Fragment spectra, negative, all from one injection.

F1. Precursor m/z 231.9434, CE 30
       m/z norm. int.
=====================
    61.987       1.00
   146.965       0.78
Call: Likely salt cluster ion: N3O9Na2-. Retention 837 s.

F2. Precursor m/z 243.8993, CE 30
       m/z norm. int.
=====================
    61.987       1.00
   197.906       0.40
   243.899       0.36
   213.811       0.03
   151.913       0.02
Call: Reads as inorganic or metal-containing ion. A better scan would help confirm this. Retention 837 s.

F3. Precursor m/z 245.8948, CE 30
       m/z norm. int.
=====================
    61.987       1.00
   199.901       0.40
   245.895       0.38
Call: Reads as inorganic or metal-containing ion. Retention 837 s.

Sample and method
Sample origin: Arabidopsis thaliana
Instrument: Thermo Q Exactive HF hybrid Orbitrap
Preparation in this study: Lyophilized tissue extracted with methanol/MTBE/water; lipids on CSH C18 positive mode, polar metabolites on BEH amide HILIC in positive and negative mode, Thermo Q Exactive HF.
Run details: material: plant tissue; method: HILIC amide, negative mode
Title: Arabidopsis Nit1 knockout metabolomics
